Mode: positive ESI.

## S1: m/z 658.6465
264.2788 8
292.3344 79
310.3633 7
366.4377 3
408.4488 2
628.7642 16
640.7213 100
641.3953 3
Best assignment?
Tentative composition C44H84NO2+. Some main peaks are unassigned, so the spectrum may be mixed. Retention time: 65.5 min.

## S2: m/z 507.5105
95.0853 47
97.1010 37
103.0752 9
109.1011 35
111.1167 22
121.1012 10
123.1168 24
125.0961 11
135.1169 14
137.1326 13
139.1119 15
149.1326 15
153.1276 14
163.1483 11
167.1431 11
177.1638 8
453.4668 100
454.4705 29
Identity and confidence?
Tentative composition C34H67O2+. Estimated probability 0.52. Retention time: 65.8 min.
Fragment ions: 453.4668 C30H61O2+ (C4H6 lost); 177.1638 C13H21+; 167.1431 C11H19O+; 163.1483 C12H19+; 153.1276 C10H17O+; 149.1326 C11H17+; 139.1119 C9H15O+; 137.1326 C10H17+; 135.1169 C10H15+; 125.0961 C8H13O+; 123.1168 C9H15+; 121.1012 C9H13+; 111.1167 C8H15+; 109.1011 C8H13+; 103.0752 C5H11O2+; 97.1010 C7H13+; 95.0853 C7H11+

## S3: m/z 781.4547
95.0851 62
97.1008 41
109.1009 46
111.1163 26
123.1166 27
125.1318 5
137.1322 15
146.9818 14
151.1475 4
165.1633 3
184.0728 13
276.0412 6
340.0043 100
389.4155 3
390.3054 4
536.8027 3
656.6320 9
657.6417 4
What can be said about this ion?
Small ions: 137.1322 C10H17+, 125.1318 C9H17+, 123.1166 C9H15+, 111.1163 C8H15+, 109.1009 C8H13+, 97.1008 C7H13+, 95.0851 C7H11+. Retention time: 65.9 min.

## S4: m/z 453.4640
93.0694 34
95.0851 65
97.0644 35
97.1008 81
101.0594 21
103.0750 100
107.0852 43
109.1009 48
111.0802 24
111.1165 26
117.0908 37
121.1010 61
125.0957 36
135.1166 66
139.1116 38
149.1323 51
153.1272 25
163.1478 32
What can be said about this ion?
Tentative composition C30H61O2+. Estimated probability 0.81. Retention time: 65.9 min.
Fragment ions: 163.1478 C12H19+; 153.1272 C10H17O+; 149.1323 C11H17+; 139.1116 C9H15O+; 135.1166 C10H15+; 125.0957 C8H13O+; 121.1010 C9H13+; 117.0908 C6H13O2+; 111.1165 C8H15+; 111.0802 C7H11O+; 109.1009 C8H13+; 107.0852 C8H11+; 103.0750 C5H11O2+; 101.0594 C5H9O2+; 97.1008 C7H13+; 97.0644 C6H9O+; 95.0851 C7H11+; 93.0694 C7H9+

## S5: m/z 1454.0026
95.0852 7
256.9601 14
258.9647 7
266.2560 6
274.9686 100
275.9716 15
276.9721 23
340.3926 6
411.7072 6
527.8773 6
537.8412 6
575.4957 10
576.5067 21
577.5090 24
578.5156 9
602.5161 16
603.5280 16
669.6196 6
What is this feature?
Tentative composition C81H147O17P2+. Another ion of the same compound would help confirm this. Retention time: 66.1 min.

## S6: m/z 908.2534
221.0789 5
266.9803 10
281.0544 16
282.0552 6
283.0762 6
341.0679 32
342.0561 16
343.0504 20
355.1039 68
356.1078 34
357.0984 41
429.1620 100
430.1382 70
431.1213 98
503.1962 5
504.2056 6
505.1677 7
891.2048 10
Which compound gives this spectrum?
Reads as siloxane background ion. This scan alone may not settle the call. Estimated probability 0.93. Retention time: 66.4 min.

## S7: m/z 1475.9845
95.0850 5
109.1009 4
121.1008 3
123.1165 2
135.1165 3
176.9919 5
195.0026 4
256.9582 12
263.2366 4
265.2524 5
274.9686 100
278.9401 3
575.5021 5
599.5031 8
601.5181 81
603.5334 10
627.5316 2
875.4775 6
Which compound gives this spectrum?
Tentative composition C81H146NaO17P2+. Likely class: Glycerophospholipids. Estimated probability 0.71. Retention time: 66.5 min.
Fragment ions: 274.9686 C3H10NaO9P2+; 265.2524 C18H33O+; 256.9582 C3H8NaO8P2+; 176.9919 C3H7NaO5P+; 95.0850 C7H11+

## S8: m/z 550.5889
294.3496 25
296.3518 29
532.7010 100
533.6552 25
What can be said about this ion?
Ion formula C37H76NO+; adduct and structure open. This scan alone may not settle the call. Retention time: 66.5 min.

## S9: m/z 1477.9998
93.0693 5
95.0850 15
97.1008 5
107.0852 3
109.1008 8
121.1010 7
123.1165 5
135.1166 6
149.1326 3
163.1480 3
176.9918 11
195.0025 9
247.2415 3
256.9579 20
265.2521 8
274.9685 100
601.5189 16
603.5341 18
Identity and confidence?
Tentatively the lipid CL 72:5 (C81H148O17P2, [M+Na]+). Estimated probability 0.57. Retention time: 66.8 min.
Fragment ions: 274.9685 C3H10NaO9P2+; 265.2521 C18H33O+; 256.9579 C3H8NaO8P2+; 195.0025 C3H9NaO6P+; 176.9918 C3H7NaO5P+; 135.1166 C10H15+; 123.1165 C9H15+; 121.1010 C9H13+; 109.1008 C8H13+; 97.1008 C7H13+; 95.0850 C7H11+; 93.0693 C7H9+

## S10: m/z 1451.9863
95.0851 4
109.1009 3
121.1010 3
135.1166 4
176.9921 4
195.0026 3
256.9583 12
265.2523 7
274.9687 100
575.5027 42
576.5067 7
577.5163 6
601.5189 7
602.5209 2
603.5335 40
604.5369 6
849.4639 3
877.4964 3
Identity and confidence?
Ion C79H146NaO17P2+, likely [M+Na]+ of C79H146O17P2; structure open. Likely class: Glycerophospholipids. Estimated probability 0.78. Retention time: 66.9 min.
Fragment ions: 274.9687 C3H10NaO9P2+; 265.2523 C18H33O+; 256.9583 C3H8NaO8P2+; 176.9921 C3H7NaO5P+; 95.0851 C7H11+

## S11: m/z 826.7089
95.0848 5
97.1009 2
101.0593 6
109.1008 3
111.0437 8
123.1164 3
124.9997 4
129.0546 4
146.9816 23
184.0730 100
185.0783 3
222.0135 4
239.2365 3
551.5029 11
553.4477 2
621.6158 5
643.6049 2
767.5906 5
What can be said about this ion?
Small ions: 111.0437 C6H7O2+, 101.0593 C5H9O2+. Retention time: 67.0 min.

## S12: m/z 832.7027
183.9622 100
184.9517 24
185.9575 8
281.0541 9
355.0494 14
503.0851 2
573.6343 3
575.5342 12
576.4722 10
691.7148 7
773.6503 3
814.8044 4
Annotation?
Tentative composition C48H97NO7P+. The selected precursor is its M+2 isotope peak. Retention time: 67.0 min.

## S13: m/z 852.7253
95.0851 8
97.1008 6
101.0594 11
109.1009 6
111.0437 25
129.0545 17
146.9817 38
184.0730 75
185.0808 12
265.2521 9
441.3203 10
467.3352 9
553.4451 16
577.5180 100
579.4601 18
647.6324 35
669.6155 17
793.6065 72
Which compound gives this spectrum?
Small ions: 129.0545 C6H9O3+, 111.0437 C6H7O2+, 109.1009 C8H13+, 101.0594 C5H9O2+, 97.1008 C7H13+, 95.0851 C7H11+. Retention time: 67.0 min.

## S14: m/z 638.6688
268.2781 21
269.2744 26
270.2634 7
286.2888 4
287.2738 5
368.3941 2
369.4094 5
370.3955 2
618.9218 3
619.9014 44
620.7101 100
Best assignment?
Ion formula C42H86NO2+; adduct and structure open. The selected precursor is its M+2 isotope peak. Retention time: 67.1 min.

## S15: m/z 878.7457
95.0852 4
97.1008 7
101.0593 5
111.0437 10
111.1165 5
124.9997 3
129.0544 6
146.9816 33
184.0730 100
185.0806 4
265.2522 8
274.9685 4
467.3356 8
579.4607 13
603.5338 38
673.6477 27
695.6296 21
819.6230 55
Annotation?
Small ions: 129.0544 C6H9O3+, 111.0437 C6H7O2+, 97.1008 C7H13+. Retention time: 67.2 min.

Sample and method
Sample origin: Homo sapiens
Instrument: LTQ Orbitrap Velos
Treatment: MERS-CoV expressing RFP infection
Time: 12 hours
Material: Calu-3 2B4 cells
Method: lipidomics, positive mode
Project: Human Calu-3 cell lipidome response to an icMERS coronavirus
